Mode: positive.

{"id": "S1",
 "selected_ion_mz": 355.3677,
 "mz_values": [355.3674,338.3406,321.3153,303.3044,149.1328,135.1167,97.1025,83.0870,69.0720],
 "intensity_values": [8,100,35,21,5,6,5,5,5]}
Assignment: Tentative composition C22H47N2O+. RT = 4.5 min.
Peak formulas, by exact mass: 355.3674 C22H47N2O+ precursor; 338.3406 C22H44NO+ (loss of NH3); 149.1328 C11H17+; 135.1167 C10H15+

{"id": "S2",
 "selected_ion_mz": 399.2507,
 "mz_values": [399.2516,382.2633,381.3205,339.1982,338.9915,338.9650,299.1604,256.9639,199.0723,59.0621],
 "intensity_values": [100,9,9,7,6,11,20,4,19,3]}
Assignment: Tentatively Tri(butoxyethyl)phosphate, CCCCOCCOP(=O)(OCCOCCCC)OCCOCCCC or a related isomer (C18H39O7P, [M+H]+). RT = 3.1 min

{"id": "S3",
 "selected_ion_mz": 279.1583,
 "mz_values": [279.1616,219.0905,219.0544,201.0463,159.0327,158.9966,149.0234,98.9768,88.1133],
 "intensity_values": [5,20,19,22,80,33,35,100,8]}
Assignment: Likely calcium adduct ion: CaC10H27N2O4+. RT = 3.8 min

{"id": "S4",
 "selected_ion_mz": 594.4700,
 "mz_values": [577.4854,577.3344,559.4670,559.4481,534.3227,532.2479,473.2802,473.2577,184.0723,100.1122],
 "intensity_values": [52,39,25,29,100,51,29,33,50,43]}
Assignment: Small ions: 100.1122 C6H14N+. No confident formula. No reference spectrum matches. RT = 3.8 min

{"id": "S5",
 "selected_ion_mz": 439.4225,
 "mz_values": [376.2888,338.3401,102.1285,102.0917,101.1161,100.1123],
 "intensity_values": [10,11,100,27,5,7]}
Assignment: Small ions: 102.1285 C6H16N+, 102.0917 C5H12NO+, 100.1123 C6H14N+. Ranked ion formulas (unconfirmed): C27H55N2O2+, score 0.35. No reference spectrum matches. RT = 4.5 min

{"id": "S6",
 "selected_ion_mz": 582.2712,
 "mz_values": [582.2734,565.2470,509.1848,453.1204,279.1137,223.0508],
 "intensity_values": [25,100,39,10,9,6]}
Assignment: Tentative composition C29H46NO7P2+. RT = 3.5 min.
Peak formulas, by exact mass: 582.2734 C29H46NO7P2+ precursor; 565.2470 C29H43O7P2+ (loss of NH3); 509.1848 C25H35O7P2+ (loss of C4H11N); 453.1204 C21H27O7P2+

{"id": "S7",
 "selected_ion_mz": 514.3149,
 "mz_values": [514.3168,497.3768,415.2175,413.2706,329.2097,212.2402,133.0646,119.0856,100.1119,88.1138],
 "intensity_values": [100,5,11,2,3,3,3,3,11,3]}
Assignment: Small ions: 119.0856 C9H11+, 100.1119 C6H14N+. No confident formula. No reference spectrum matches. RT = 2.9 min

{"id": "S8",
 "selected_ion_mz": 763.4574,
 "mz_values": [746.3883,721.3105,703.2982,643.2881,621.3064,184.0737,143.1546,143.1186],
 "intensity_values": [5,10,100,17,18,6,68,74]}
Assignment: Small ions: 143.1546 C8H19N2+, 143.1186 C7H15N2O+. No confident formula. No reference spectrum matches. RT = 4.7 min

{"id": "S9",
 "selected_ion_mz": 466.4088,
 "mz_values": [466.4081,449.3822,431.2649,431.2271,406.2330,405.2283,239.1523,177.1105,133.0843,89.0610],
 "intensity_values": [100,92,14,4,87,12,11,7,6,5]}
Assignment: Tentative composition C25H56NO6+. This scan alone may not settle the call. RT = 3.1 min

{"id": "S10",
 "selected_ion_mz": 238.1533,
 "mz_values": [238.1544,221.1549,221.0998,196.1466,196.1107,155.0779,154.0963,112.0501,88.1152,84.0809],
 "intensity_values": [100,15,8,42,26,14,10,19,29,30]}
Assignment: Small ions: 112.0501 C4H6N3O+, 84.0809 C5H10N+. No confident formula. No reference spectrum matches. RT = 3.0 min

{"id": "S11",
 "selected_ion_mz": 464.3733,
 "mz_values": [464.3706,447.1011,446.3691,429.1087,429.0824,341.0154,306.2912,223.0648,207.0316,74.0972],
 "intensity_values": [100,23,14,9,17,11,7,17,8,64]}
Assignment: Likely siloxane background ion. RT = 3.4 min

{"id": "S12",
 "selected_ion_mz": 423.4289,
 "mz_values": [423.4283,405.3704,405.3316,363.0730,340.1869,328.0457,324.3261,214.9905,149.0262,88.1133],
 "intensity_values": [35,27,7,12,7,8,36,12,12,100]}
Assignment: Tentative composition C27H55N2O+. This scan alone may not settle the call. RT = 3.9 min

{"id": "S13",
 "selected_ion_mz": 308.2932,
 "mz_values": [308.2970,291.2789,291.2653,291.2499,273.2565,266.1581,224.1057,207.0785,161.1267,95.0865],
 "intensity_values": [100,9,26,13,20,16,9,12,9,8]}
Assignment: Tentative composition C20H38NO+. RT = 2.9 min

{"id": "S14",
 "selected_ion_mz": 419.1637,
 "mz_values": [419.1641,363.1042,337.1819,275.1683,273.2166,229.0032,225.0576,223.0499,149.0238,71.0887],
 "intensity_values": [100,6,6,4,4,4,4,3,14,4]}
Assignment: Neutral losses: C4H8 to 363.1042. No confident formula. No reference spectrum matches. RT = 4.6 min

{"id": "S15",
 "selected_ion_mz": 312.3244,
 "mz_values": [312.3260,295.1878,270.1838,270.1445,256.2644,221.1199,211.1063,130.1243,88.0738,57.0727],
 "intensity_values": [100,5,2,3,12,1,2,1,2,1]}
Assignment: Neutral losses: C4H8 to 256.2644. No confident formula. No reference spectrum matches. RT = 3.7 min

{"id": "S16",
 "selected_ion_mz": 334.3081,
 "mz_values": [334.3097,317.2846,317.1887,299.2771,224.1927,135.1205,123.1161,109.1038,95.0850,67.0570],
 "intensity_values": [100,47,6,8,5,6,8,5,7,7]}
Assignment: Composition C22H40NO+; not identified further. This scan alone may not settle the call. RT = 3.3 min.
Peak formulas, by exact mass: 334.3097 C22H40NO+ precursor; 317.2846 C22H37O+ (loss of NH3); 123.1161 C9H15+; 95.0850 C7H11+

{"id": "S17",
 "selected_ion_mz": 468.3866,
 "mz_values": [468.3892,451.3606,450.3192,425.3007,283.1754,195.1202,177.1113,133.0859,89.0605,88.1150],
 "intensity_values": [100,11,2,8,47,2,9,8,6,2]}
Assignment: Tentative composition C24H54NO7+. This spectrum alone may not be enough to confirm it. RT = 2.9 min.
Peak formulas, by exact mass: 468.3892 C24H54NO7+ precursor; 283.1754 C12H27O7+

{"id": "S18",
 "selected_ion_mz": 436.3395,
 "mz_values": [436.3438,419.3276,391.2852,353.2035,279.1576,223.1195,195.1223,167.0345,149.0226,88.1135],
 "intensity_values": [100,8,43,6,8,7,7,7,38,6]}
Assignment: Tentative composition C26H46NO4+. Likely class: Benzene and substituted derivatives. RT = 2.9 min.
Candidates for C26H42O4 [M+NH4]+, with the chance of each: 2-octadecoxycarbonylbenzoic acid, CCCCCCCCCCCCCCCCCCOC(=O)c1ccccc1C(=O)O 16%; Dinonyl phthalate, CCCCCCCCCOC(=O)c1ccccc1C(=O)OCCCCCCCCC 11%; 2-(11-methylheptadecoxycarbonyl)benzoic acid, CCCCCCC(C)CCCCCCCCCCOC(=O)c1ccccc1C(=O)O 6%; Octyl decyl phthalate, CCCCCCCCCCOC(=O)c1ccccc1C(=O)OCCCCCCCC 5%; 1-O-heptyl 2-O-undecyl benzene-1,2-dicarboxylate, CCCCCCCCCCCOC(=O)c1ccccc1C(=O)OCCCCCCC 3%; other 59%
Peak formulas, by exact mass: 436.3438 C26H46NO4+ precursor; 391.2852 C24H39O4+ (loss of C2H7N); 223.1195 C12H17NO3+•; 167.0345 C8H7O4+; 149.0226 C8H5O3+

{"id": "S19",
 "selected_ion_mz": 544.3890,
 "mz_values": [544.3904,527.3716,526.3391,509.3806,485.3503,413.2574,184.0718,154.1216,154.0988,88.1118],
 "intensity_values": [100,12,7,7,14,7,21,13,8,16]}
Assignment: Small ions: 88.1118 C5H14N+. No confident formula. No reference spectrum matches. RT = 3.8 min

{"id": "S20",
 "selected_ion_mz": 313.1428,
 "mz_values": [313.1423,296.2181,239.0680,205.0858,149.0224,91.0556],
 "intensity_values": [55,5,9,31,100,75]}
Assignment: Tentative composition C19H21O4+. This ion alone may not settle the call. RT = 3.0 min

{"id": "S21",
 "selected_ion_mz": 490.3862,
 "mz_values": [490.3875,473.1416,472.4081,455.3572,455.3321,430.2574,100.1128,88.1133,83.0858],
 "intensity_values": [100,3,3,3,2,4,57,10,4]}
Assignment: Ion C30H52NO4+, likely [M+H]+ of C30H51NO4; structure open. Likely class: Steroids and steroid derivatives. This scan alone may not settle the call. RT = 3.0 min.
Peak formulas, by exact mass: 490.3875 C30H52NO4+ precursor; 100.1128 C6H14N+; 83.0858 C6H11+

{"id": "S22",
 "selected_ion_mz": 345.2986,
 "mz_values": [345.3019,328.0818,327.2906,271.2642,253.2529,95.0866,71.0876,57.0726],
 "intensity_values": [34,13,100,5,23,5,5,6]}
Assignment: Tentatively the lipid MG 17:0 (C20H40O4, [M+H]+). RT = 3.2 min.
Peak formulas, by exact mass: 345.3019 C20H41O4+ precursor; 327.2906 C20H39O3+ (loss of H2O); 271.2642 C17H35O2+ (loss of C3H6O2); 253.2529 C17H33O+ (loss of C3H8O3); 95.0866 C7H11+

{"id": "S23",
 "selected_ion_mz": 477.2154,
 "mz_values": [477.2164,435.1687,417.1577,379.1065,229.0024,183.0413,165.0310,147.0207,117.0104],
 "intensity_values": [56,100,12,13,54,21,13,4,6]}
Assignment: Tentative composition C22H39O7P2+. Likely class: Benzene and substituted derivatives. RT = 3.9 min.
Peak formulas, by exact mass: 477.2164 C22H39O7P2+ precursor; 435.1687 C19H33O7P2+ (loss of C3H6); 417.1577 C19H31O6P2+ (loss of C3H8O); 379.1065 C15H25O7P2+ (loss of C7H14); 229.0024 C5H11O6P2+; 165.0310 C5H10O4P+; 147.0207 C5H8O3P+

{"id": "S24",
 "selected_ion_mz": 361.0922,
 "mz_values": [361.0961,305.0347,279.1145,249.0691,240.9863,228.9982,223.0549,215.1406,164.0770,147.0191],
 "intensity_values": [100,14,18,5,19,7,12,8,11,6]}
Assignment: No confident formula. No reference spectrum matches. RT = 4.6 min

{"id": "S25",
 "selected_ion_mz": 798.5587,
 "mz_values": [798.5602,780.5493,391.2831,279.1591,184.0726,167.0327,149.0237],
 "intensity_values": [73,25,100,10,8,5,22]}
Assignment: Tentative composition C44H81NO9P+. Likely class: Glycerophospholipids. This scan alone may not settle the call. RT = 4.5 min.
Peak formulas, by exact mass: 798.5602 C44H81NO9P+ precursor; 391.2831 C24H39O4+; 279.1591 C16H23O4+; 184.0726 C5H15NO4P+; 149.0237 C8H5O3+

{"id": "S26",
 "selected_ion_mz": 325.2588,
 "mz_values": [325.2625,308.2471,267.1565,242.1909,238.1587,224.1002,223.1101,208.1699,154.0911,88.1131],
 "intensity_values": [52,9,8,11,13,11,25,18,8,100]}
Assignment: Small ions: 88.1131 C5H14N+. No confident formula. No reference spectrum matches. RT = 3.5 min

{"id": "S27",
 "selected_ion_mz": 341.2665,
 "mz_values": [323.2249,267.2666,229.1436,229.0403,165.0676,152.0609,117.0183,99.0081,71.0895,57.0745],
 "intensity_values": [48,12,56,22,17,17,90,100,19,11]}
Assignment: Tentative composition C20H37O4+. Likely class: Fatty Acyls. This scan alone may not settle the call. RT = 3.4 min.
Candidates for C20H36O4 [M+H]+, with the chance of each: Bis(2-ethylhexyl), CCCCC(CC)COC(=O)C=CC(=O)OCC(CC)CCCC 9%; 1-O-pentyl 4-O-undecyl (Z)-but-2-enedioate, CCCCCCCCCCCOC(=O)C=CC(=O)OCCCCC 4%; 2-Butenedioic acid (2Z)-, dioctyl ester, CCCCCCCCOC(=O)C=CC(=O)OCCCCCCCC 3%; 4-hexadecoxy-4-oxobut-2-enoic acid, CCCCCCCCCCCCCCCCOC(=O)C=CC(=O)O 3%; other 81%
Peak formulas, by exact mass: 229.1436 C12H21O4+; 117.0183 C4H5O4+; 99.0081 C4H3O3+

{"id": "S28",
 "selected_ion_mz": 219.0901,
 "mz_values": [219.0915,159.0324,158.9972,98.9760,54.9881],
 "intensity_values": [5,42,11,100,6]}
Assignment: Likely metal adduct ion. RT = 3.0 min

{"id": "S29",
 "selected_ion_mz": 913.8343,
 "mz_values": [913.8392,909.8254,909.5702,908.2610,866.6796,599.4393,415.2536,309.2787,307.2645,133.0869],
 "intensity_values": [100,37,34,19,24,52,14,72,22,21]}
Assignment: Small ions: 133.0869 C6H13O3+. No confident formula. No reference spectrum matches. RT = 4.3 min

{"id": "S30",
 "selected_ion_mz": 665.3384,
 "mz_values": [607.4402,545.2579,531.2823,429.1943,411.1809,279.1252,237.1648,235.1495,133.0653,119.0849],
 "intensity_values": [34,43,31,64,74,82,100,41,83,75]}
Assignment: Small ions: 119.0849 C9H11+. No confident formula. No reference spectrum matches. RT = 4.2 min

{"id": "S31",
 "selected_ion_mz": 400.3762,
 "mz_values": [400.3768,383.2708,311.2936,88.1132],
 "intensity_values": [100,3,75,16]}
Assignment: Ranked ion formulas (unconfirmed): C24H50NO3+, score 0.11. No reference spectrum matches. RT = 3.1 min

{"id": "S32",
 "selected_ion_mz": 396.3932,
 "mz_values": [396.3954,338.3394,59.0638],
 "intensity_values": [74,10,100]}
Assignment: Tentative composition C24H50N3O+. This ion alone may not settle the call. Some main peaks are unassigned, so the spectrum may be mixed. RT = 4.5 min

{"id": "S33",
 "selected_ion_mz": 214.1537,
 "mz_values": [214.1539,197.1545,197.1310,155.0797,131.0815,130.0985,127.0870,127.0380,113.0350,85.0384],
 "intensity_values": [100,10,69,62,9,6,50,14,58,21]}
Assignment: Tentative composition C10H20N3O2+. This spectrum alone may not be enough to confirm it. RT = 3.3 min

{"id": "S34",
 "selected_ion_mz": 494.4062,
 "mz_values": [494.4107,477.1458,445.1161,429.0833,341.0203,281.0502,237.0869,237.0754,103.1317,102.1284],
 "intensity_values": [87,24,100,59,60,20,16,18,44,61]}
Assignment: Small ions: 102.1284 C6H16N+. No confident formula. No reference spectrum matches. RT = 3.3 min

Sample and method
Source: Rattus norvegicus
Strain: high capacity runner (HCR)
Sex: Male
Treatment: untrained control
Method: RP LC-QTOF
Time: 4 week of age
Material: plasma
Title: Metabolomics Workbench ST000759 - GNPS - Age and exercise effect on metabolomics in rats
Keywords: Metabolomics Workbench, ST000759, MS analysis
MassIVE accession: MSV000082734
